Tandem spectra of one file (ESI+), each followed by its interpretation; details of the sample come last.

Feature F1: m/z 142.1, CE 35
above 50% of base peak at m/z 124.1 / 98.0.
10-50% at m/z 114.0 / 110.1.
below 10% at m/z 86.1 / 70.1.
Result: Tentative composition C6H12N3O+. A better scan would help confirm this. RT = 14.0 min

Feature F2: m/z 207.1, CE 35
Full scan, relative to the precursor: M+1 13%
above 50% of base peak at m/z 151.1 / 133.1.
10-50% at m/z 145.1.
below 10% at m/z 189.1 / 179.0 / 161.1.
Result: Tentative composition C11H15N2O2+. This ion alone may not settle the call. RT = 14.2 min

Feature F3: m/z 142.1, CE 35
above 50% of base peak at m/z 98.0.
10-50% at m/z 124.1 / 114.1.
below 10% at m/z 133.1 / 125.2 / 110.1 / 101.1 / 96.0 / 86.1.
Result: Tentative composition C6H12N3O+. A better scan would help confirm this. RT = 14.0 min

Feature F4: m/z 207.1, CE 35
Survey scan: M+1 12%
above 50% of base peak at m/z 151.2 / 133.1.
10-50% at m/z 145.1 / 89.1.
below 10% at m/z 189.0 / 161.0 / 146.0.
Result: Tentative composition C11H15N2O2+. This ion alone may not settle the call. RT = 14.2 min

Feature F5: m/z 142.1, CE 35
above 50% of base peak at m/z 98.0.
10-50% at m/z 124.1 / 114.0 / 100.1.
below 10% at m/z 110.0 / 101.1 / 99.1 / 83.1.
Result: Tentative composition C6H12N3O+. A better scan would help confirm this. RT = 14.1 min

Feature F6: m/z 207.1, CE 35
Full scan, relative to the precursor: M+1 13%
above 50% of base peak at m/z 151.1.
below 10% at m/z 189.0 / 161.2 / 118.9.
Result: Tentative composition C11H15N2O2+. This ion alone may not settle the call. RT = 14.2 min

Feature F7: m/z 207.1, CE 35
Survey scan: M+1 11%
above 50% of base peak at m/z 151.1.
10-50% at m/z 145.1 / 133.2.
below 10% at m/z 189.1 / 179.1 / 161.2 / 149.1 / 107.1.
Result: Tentative composition C11H15N2O2+. This ion alone may not settle the call. RT = 14.3 min

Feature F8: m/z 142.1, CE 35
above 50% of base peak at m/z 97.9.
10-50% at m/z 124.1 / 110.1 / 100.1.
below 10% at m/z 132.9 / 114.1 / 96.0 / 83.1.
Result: Tentative composition C6H12N3O+. A better scan would help confirm this. RT = 14.0 min

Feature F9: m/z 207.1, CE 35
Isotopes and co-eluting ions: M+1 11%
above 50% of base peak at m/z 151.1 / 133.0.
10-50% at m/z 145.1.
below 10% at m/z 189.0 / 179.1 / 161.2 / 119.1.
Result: Tentative composition C11H15N2O2+. This ion alone may not settle the call. RT = 14.3 min

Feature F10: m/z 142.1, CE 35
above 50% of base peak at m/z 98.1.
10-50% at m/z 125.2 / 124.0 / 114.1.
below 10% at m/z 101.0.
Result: Tentative composition C6H12N3O+. RT = 14.1 min

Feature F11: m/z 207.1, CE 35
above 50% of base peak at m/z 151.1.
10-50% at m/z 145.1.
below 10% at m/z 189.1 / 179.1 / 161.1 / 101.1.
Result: Tentative composition C11H15N2O2+. This ion alone may not settle the call. RT = 14.1 min

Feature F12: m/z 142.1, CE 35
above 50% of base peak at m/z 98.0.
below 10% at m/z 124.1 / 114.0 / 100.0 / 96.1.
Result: Tentative composition C6H12N3O+. A better scan would help confirm this. RT = 14.2 min

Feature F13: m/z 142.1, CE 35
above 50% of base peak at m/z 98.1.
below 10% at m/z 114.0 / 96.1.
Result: Tentative composition C6H12N3O+. A better scan would help confirm this. The spectrum may be mixed. RT = 14.3 min.
Chance of each structure for C6H11N3O [M+H]+: 21% Histidinol, NC(CO)Cc1c[nH]cn1; 79% other

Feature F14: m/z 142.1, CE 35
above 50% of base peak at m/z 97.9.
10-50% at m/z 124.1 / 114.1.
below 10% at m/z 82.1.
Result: Tentative composition C6H12N3O+. A better scan would help confirm this. RT = 14.1 min

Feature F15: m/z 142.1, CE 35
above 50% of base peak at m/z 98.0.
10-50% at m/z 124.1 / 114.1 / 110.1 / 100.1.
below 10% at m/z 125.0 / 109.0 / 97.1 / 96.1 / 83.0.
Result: Tentative composition C6H12N3O+. A better scan would help confirm this. RT = 13.9 min.
Chance of each structure for C6H11N3O [M+H]+: 19% Histidinol, NC(CO)Cc1c[nH]cn1; 81% other

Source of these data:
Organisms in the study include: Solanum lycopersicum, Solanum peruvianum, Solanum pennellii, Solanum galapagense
Mass spectrometer: LTQ-FT (Thermo Fisher Scientific)
Sample metadata: tissue: fruit; cultivar: LA0372; organism: Solanum peruvianum
Study: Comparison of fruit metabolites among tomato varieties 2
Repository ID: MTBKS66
